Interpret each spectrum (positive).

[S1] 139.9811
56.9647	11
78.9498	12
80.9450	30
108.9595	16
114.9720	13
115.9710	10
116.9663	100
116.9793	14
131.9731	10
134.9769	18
Likely inorganic or metal-containing ion. (p = 0.65). It comes off at 250 s.

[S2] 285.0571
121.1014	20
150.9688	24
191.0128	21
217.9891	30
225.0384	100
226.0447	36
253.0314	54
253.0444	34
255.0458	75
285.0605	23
Losses from the precursor: CH2O to 255.0458, CH4O to 253.0314. It comes off at 264 s.

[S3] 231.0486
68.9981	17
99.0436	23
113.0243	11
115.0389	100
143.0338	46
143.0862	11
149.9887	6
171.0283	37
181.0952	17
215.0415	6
C9H11O7+; most likely C9H10O7 as [M+H]+. No structure assigned. This scan alone may not settle the call. (p = 0.76). It comes off at 269 s.
Annotated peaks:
- 99.0436 C5H7O2+
- 115.0389 C5H7O3+
- 143.0338 C6H7O4+ (loss of C3H4O3)
- 171.0283 C7H7O5+ (loss of C2H4O2)
Chance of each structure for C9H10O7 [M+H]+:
- 10% dimethyl (2S)-4-methoxy-5-oxo-2H-furan-2,3-dicarboxylate, COC(=O)C1=C(OC)C(=O)OC1C(=O)OC
- 90% other

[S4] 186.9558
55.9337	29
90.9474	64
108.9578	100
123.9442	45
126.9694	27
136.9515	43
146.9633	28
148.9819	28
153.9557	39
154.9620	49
Likely inorganic or metal-containing ion. (p = 0.65). It comes off at 269 s.

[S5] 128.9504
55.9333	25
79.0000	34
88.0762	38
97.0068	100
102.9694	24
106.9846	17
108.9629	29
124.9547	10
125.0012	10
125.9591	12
Ion formula probably C2H3Cl2O2+. Much of the strong signal is not assigned to this ion. It comes off at 270 s.

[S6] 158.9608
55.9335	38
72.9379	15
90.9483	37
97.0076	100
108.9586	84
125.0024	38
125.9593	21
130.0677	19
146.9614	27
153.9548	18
Likely inorganic or metal-containing ion. (p = 0.80). It comes off at 287 s.

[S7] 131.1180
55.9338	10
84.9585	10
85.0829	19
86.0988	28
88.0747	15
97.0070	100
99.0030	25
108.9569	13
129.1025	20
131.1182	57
Ion formula probably C6H15N2O+. This scan alone may not settle the call. Much of the strong signal is not assigned to this ion. It comes off at 287 s.

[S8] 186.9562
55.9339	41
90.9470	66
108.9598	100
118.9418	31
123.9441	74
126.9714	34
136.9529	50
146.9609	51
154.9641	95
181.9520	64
Likely inorganic or metal-containing ion. (p = 0.80). It comes off at 291 s.

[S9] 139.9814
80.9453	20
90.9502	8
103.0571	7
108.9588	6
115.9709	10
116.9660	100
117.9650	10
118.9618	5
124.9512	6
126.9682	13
Likely inorganic or metal-containing ion. (p = 0.65). It comes off at 296 s.

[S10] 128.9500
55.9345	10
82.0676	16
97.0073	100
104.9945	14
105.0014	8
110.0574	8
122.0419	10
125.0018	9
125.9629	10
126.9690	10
Ion formula probably C2H3Cl2O2+. Much of the strong signal is not assigned to this ion. It comes off at 300 s.

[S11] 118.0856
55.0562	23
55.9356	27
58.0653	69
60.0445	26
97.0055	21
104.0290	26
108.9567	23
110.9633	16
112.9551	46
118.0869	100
Ion formula probably C5H12NO2+. It comes off at 305 s.

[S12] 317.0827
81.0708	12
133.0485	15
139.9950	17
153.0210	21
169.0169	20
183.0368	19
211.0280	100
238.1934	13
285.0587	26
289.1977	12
No confident match or formula. It comes off at 319 s.

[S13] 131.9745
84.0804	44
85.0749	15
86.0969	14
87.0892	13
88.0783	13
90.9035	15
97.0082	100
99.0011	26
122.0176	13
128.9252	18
No annotation. It comes off at 319 s.

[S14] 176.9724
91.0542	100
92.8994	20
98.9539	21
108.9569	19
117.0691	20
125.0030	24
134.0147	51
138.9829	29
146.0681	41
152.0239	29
No confident match or formula. It comes off at 322 s.

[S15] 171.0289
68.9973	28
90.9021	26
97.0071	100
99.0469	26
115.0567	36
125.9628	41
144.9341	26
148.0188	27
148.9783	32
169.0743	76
The ion is C7H7O5+. Possibly formed in the source. Much of the strong signal is not assigned to this ion. It comes off at 327 s.

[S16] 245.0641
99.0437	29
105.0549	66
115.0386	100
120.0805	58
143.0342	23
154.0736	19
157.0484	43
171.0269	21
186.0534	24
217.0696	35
Losses from the precursor: CO to 217.0696. Fragments with one fitting formula: 115.0386 C5H7O3+, 105.0549 C4H9O3+. It comes off at 328 s.

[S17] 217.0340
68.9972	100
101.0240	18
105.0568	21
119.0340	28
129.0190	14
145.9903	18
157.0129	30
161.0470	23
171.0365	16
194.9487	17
C8H9O7+; most likely C8H8O7 as [M+H]+. No structure assigned. (p = 0.74). It comes off at 334 s.
Annotated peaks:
- 68.9972 C3HO2+
- 101.0240 C4H5O3+
- 119.0340 C4H7O4+ (loss of C4H2O3)
- 157.0129 C6H5O5+ (loss of C2H4O2)
Chance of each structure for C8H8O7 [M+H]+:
- 31% [(3R,4R)-4-acetyloxy-2,5-dioxooxolan-3-yl] acetate, CC(=O)OC1C(=O)OC(=O)C1OC(C)=O
- 5% 4-oxopent-1-ene-1,2,3-tricarboxylic acid, CC(=O)C(C(=O)O)C(=CC(=O)O)C(=O)O
- 4% 3,4-diacetyl-3,4-dihydroxyoxolane-2,5-dione, CC(=O)C1(O)C(=O)OC(=O)C1(O)C(C)=O
- 60% other

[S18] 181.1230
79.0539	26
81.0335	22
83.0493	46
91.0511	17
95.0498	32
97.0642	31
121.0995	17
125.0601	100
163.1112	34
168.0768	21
Ion formula probably C11H17O2+. This scan alone may not settle the call. (p = 0.86). It comes off at 335 s.
Annotated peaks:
- 79.0539 C6H7+
- 81.0335 C5H5O+
- 83.0493 C5H7O+ (loss of C6H10O)
- 95.0498 C6H7O+ (loss of C5H10O)
- 97.0642 C6H9O+ (loss of C5H8O)
- 125.0601 C7H9O2+ (loss of C4H8)
- 163.1112 C11H15O+ (loss of H2O)
Chance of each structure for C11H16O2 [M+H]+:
- 29% Dihydroactinidiolide, CC1(C)CCCC2(C)OC(=O)C=C12
- 10% 2,2-dimethyl-5,6,7,8-tetrahydro-3H-chromen-4-one, CC1(C)CC(=O)C2=C(CCCC2)O1
- 3% 2-hydroxy-8a-methyl-4,4a,5,6,7,8-hexahydronaphthalen-1-one, CC12CCCCC1CC=C(O)C2=O
- 58% other

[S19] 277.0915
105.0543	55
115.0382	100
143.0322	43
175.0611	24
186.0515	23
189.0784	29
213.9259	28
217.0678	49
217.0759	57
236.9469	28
Ion formula probably C11H17O8+. Much of the strong signal is not assigned to this ion. It comes off at 335 s.

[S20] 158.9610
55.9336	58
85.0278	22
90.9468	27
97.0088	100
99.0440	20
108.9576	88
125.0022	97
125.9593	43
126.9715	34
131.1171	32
Likely inorganic or metal-containing ion. (p = 0.80). It comes off at 344 s.

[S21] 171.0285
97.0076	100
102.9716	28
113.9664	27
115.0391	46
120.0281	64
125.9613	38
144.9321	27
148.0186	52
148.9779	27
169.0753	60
Fragments with one fitting formula: 115.0391 C5H7O3+. It comes off at 350 s.

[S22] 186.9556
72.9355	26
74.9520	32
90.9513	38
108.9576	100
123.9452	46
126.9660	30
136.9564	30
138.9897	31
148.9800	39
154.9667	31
Likely inorganic or metal-containing ion. (p = 0.65). It comes off at 351 s.

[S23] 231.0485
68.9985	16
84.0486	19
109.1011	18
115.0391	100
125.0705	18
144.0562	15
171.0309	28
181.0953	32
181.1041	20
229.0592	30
Ion formula probably C9H11O7+. The call may need more than this one scan. Much of the strong signal is not assigned to this ion. It comes off at 355 s.

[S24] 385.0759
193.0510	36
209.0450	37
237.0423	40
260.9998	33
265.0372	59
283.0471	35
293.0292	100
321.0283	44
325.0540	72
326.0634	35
Losses from the precursor: C2H4O2 to 325.0540, C6H8O6 to 209.0450. It comes off at 358 s.

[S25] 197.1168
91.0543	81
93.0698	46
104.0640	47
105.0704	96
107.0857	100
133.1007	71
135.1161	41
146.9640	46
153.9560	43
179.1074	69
The ion is C11H17O3+. This scan alone may not settle the call. It comes off at 361 s.

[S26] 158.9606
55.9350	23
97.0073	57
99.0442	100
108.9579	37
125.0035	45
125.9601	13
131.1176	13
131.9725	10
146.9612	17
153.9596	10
Reads as iron adduct ion (FeC3H5NO3+). (p = 0.96). It comes off at 368 s.

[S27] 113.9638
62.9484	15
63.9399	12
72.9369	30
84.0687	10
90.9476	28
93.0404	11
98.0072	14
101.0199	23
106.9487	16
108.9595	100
Likely inorganic or metal-containing ion. (p = 0.65). It comes off at 379 s.

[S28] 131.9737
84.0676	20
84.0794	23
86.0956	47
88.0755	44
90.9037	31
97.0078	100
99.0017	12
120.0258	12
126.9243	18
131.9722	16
Not annotated. It comes off at 379 s.

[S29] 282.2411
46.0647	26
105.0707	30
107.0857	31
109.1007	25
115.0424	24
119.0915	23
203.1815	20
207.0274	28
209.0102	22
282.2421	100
Ion formula probably C17H32NO2+. Much of the strong signal is not assigned to this ion. It comes off at 385 s.

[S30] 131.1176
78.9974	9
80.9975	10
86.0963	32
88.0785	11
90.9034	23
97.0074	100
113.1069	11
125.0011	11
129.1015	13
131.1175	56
C6H15N2O+; most likely C6H14N2O as [M+H]+. No structure assigned. Much of the strong signal is not assigned to this ion. It comes off at 390 s.

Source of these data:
Sample origin: Dictyotales
MS platform: UHPLC-ESI-MS qTof
Preparation in this study: Algal samples extracted, analysed by UHPLC-ESI-qTOF MS/MS.
Study: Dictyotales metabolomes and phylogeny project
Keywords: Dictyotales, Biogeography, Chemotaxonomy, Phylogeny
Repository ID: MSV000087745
